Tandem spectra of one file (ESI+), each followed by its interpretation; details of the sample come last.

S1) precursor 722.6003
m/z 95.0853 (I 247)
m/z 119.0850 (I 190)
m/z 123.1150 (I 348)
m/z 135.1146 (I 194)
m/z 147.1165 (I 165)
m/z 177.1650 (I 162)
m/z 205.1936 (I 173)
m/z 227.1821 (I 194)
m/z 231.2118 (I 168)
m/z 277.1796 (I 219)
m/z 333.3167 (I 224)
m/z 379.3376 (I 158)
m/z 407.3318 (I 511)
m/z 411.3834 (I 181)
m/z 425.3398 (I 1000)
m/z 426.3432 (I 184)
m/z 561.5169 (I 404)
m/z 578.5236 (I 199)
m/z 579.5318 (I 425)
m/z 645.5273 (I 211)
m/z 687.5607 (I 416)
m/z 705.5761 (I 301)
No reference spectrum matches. No formula scored well. Mass differences fit H2O + NH3 to 687.5607. Fragments with one fitting formula: 123.1150 C9H15+, 119.0850 C9H11+, 95.0853 C7H11+. tR 19.9 min.

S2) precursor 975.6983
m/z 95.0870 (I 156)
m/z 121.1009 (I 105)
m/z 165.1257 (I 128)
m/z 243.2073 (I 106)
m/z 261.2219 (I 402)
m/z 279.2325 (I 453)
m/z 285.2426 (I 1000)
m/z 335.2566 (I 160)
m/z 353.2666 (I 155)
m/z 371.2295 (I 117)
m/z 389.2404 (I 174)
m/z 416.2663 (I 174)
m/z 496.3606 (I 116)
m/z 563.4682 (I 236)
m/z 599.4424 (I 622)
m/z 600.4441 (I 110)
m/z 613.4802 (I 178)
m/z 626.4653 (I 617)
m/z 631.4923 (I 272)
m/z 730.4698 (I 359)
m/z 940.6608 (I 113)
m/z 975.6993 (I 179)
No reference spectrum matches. No formula scored well. Mass differences fit H2O + NH3 to 940.6608. tR 19.9 min.

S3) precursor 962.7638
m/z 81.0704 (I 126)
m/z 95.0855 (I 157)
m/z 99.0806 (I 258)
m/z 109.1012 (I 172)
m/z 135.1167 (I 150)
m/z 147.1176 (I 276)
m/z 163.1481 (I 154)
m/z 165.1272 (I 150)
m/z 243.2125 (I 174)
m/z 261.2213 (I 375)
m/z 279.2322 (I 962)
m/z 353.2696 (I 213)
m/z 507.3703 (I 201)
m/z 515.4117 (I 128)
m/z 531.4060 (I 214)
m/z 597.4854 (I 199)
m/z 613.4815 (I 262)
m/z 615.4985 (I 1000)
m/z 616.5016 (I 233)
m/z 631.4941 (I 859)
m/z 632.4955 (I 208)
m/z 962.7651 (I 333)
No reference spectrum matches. No formula scored well. Fragments with one fitting formula: 109.1012 C8H13+, 99.0806 C6H11O+, 95.0855 C7H11+. tR 19.7 min.

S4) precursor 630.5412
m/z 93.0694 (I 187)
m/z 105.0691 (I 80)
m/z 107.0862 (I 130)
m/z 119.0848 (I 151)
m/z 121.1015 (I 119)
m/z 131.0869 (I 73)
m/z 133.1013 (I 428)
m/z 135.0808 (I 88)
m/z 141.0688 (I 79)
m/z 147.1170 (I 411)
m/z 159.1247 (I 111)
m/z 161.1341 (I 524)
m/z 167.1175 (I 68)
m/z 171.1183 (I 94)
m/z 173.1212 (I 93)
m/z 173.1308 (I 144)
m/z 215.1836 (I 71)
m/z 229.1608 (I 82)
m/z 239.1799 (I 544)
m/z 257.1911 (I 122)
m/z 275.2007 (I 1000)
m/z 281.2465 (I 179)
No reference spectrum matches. No formula scored well. Fragments with one fitting formula: 173.1308 C13H17+, 167.1175 C9H15N2O+, 141.0688 C11H9+, 119.0848 C9H11+, 105.0691 C8H9+, 93.0694 C7H9+. tR 19.7 min.

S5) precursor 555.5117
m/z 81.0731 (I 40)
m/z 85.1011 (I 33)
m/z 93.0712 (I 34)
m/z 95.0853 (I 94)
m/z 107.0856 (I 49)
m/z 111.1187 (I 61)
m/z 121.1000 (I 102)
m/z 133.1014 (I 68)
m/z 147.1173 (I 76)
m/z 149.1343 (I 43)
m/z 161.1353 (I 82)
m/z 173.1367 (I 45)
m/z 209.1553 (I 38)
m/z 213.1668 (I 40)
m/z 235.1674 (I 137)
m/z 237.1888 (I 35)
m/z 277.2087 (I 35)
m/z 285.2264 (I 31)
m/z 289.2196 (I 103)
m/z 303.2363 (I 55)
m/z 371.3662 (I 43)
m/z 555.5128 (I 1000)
Tentatively the lipid FA 38:5 (C38H66O2, [M+H]+). tR 19.8 min.

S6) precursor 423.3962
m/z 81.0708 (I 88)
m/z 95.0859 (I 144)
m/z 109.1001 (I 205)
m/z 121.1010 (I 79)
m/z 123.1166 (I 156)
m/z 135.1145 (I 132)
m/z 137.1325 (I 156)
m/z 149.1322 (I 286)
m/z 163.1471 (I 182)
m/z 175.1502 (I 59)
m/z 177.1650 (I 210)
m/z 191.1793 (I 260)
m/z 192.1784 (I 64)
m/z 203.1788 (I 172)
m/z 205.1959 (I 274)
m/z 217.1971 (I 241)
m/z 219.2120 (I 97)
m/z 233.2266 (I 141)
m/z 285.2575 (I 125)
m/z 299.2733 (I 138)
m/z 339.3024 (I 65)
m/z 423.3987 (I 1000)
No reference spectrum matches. No formula scored well. Fragments with one fitting formula: 163.1471 C12H19+, 123.1166 C9H15+, 109.1001 C8H13+. tR 19.7 min.

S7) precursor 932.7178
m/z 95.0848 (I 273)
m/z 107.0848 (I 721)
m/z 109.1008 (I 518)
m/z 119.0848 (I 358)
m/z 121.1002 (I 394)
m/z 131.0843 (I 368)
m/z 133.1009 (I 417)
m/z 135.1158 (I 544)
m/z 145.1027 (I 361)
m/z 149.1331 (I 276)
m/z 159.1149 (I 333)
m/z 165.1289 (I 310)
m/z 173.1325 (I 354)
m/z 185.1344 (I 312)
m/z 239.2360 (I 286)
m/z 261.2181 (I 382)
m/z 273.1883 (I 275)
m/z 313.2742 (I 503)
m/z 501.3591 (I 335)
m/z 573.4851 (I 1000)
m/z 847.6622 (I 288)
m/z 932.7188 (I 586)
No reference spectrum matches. No formula scored well. Fragments with one fitting formula: 159.1149 C12H15+, 131.0843 C10H11+, 119.0848 C9H11+, 109.1008 C8H13+, 107.0848 C8H11+, 95.0848 C7H11+. tR 19.8 min.

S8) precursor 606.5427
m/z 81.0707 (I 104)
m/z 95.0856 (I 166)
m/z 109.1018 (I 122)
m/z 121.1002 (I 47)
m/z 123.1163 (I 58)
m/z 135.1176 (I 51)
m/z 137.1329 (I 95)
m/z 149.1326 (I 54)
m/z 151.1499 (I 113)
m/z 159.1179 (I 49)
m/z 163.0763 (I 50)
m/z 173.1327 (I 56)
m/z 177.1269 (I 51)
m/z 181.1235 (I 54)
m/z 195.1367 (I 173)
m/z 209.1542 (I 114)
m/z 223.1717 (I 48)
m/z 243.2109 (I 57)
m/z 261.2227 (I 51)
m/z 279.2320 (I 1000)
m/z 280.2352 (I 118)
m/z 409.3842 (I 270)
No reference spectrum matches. No formula scored well. Fragments with one fitting formula: 123.1163 C9H15+, 95.0856 C7H11+. tR 19.8 min.

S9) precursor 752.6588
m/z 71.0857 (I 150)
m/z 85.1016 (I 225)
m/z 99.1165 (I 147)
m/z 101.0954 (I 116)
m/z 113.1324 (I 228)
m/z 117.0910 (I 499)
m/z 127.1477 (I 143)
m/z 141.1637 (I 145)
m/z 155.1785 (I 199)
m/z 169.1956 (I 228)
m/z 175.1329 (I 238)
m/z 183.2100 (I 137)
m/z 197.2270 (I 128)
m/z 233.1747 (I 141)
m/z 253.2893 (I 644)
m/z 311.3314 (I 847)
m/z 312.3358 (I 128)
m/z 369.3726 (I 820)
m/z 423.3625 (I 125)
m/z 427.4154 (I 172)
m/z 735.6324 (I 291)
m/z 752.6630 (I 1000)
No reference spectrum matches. No formula scored well. Fragments with one fitting formula: 155.1785 C11H23+, 127.1477 C9H19+, 113.1324 C8H17+, 101.0954 C6H13O+, 99.1165 C7H15+, 71.0857 C5H11+. tR 19.7 min.

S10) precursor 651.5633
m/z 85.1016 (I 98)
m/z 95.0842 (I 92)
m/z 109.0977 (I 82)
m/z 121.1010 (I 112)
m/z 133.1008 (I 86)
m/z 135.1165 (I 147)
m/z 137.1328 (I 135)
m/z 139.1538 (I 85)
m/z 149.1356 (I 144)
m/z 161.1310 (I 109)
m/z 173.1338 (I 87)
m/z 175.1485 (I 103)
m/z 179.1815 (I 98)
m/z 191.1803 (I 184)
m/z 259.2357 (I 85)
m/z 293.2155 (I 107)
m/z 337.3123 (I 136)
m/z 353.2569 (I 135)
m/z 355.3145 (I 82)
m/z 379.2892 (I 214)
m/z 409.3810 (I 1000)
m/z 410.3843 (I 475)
Best ion formula, uncertain: C39H75N2O5+. This ion alone may not settle the call. tR 19.7 min.

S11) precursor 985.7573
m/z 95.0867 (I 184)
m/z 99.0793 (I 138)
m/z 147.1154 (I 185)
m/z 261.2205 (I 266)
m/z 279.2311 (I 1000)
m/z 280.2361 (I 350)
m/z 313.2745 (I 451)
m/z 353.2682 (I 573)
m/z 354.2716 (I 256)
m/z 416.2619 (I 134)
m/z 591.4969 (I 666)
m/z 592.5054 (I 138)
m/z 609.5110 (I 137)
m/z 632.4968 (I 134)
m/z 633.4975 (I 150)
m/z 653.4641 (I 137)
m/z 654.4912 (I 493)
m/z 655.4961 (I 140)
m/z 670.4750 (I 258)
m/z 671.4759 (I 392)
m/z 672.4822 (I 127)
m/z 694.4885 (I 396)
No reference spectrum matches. No formula scored well. tR 19.7 min.

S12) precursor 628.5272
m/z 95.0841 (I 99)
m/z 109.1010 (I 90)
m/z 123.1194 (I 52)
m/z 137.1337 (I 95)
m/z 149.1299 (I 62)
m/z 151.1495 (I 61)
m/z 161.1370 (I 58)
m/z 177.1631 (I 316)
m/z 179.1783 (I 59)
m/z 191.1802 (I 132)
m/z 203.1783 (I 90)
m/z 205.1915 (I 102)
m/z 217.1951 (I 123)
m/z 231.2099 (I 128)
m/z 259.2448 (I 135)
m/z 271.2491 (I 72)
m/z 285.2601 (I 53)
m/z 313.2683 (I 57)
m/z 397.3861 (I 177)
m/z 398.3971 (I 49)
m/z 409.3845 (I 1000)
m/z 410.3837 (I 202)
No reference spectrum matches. No formula scored well. Fragments with one fitting formula: 109.1010 C8H13+, 95.0841 C7H11+. tR 19.8 min.

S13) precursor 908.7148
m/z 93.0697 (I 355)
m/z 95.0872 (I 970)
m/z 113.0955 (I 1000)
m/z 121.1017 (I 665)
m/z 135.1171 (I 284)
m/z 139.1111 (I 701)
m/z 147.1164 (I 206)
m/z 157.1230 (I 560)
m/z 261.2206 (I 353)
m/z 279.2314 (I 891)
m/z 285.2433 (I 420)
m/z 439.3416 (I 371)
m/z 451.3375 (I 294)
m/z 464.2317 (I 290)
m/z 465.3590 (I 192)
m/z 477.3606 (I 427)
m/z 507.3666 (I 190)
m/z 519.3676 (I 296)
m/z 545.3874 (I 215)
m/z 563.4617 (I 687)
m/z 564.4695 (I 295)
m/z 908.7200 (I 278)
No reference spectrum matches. No formula scored well. Fragments with one fitting formula: 139.1111 C9H15O+, 113.0955 C7H13O+, 93.0697 C7H9+. tR 19.8 min.

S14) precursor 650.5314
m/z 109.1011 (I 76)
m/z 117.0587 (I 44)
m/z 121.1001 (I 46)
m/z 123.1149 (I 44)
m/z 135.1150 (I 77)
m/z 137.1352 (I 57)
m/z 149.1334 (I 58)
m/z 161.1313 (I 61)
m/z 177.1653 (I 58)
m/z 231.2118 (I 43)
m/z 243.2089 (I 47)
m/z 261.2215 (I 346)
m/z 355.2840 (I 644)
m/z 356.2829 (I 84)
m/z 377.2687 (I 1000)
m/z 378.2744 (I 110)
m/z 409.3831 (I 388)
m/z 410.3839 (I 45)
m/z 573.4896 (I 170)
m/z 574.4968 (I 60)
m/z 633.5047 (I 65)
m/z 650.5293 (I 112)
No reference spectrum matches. No formula scored well. Fragments with one fitting formula: 109.1011 C8H13+. tR 19.8 min.

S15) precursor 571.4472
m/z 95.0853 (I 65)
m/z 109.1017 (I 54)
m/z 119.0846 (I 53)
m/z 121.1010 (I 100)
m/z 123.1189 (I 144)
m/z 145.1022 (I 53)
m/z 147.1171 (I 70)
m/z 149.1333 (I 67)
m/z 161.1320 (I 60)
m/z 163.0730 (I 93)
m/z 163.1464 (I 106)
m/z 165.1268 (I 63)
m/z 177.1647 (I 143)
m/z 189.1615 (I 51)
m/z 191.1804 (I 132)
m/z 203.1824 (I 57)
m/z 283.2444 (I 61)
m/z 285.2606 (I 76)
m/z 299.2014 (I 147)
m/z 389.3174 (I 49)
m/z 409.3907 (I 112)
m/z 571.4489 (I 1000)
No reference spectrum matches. No formula scored well. Mass differences fit C6H10O5 to 409.3907. Fragments with one fitting formula: 165.1268 C11H17O+, 163.1464 C12H19+, 119.0846 C9H11+, 95.0853 C7H11+. tR 19.6 min.

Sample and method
Source: Euphorbia lagascae
Acquired on: maXis
Sample metadata: method: LC-MS/MS reverse phase C18, ESI positive, qTOF maXis II; setting: botanical garden greenhouse; extract: ethyl acetate then acetonitrile; material: whole plant, pooled specimens
Title: Metabolomic profiles of 43 Euphorbia species
